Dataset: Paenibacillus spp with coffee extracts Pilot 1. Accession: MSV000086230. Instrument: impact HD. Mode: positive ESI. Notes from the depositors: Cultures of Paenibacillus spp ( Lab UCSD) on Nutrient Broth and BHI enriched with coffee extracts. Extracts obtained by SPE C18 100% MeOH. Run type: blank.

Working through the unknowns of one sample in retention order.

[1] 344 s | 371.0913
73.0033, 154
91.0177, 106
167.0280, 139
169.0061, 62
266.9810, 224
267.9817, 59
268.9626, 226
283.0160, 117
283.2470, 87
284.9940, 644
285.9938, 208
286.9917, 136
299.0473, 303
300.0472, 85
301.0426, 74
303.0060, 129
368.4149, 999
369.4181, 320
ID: Reads as iron adduct ion (FeC14H23N2O6+).

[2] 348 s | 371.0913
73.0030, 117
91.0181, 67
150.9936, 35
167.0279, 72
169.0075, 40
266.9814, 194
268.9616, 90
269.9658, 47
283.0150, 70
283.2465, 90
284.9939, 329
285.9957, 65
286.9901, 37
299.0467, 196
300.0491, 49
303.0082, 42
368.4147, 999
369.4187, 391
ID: Reads as iron adduct ion (FeC14H23N2O6+).

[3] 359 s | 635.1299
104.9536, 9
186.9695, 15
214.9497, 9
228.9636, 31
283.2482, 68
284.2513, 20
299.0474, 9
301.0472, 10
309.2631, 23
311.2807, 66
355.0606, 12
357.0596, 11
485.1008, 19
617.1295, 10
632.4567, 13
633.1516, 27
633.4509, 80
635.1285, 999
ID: Reads as inorganic or metal-containing ion. A better scan would help confirm this.

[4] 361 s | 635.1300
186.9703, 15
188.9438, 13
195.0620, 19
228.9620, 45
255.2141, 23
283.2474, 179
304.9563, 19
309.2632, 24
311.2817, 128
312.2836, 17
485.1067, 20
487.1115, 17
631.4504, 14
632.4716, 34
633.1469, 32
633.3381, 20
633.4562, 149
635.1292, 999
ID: Reads as inorganic or metal-containing ion. A better scan would help confirm this.

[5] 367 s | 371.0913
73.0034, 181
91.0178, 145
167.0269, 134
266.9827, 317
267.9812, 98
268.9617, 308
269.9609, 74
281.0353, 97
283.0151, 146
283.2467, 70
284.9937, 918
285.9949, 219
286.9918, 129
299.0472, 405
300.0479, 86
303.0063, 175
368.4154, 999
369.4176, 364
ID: Reads as iron adduct ion (FeC14H23N2O6+).

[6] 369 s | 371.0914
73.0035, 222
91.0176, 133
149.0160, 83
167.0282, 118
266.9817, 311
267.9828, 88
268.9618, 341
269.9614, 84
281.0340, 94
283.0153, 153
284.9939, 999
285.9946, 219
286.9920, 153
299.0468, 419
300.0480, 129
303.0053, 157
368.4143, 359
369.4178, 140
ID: Reads as iron adduct ion (FeC14H23N2O6+). A better scan would help confirm this.

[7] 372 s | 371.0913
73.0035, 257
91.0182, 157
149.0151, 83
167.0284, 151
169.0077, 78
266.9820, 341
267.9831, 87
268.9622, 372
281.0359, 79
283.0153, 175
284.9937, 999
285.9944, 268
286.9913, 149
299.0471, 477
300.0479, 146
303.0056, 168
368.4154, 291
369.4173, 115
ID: Reads as iron adduct ion (FeC14H23N2O6+). A better scan would help confirm this.

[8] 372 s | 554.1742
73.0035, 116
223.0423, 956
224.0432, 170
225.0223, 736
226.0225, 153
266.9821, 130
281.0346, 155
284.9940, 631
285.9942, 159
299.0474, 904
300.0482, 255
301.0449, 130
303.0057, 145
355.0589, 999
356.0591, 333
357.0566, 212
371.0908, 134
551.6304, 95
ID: Unassigned.

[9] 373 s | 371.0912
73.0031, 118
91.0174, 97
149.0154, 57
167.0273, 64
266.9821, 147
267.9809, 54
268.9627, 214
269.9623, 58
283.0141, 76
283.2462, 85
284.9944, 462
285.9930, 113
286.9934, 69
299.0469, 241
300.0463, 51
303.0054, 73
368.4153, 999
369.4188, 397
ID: Reads as iron adduct ion (FeC14H23N2O6+).

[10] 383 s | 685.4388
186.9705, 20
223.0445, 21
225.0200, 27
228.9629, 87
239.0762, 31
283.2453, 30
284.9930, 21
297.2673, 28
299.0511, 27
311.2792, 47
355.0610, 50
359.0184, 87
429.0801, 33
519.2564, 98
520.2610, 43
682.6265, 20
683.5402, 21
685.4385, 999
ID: Tentative composition C42H63NaO4P+. Another ion of the same compound would help confirm this.

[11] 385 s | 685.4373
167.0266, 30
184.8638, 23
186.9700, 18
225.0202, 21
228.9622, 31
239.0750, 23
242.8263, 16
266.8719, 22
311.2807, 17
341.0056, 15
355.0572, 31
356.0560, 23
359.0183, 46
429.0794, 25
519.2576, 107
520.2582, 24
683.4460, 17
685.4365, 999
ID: The ion is C42H63NaO4P+. Another ion of the same compound would help confirm this.

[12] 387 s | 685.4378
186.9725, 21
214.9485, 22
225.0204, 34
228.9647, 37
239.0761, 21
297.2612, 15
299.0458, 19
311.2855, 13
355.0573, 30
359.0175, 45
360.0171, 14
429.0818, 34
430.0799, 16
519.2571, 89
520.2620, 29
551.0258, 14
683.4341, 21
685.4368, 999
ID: The ion is C42H63NaO4P+. Another ion of the same compound would help confirm this.

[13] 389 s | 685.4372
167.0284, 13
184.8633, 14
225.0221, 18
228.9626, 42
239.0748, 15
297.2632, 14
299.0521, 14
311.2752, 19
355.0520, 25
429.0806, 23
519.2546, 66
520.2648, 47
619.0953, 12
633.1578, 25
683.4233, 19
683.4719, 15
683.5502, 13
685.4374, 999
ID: The ion is C42H63NaO4P+. Another ion of the same compound would help confirm this.

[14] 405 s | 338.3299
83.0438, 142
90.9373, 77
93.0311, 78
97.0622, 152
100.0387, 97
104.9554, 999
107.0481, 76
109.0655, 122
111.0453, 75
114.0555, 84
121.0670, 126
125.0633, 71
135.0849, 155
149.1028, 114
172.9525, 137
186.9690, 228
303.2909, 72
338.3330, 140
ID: Unknown.

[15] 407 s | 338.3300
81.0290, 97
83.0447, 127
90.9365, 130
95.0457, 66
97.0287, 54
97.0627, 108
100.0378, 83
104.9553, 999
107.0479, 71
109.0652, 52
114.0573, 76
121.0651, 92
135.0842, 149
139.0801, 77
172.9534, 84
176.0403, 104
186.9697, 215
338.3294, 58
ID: No confident match or formula.
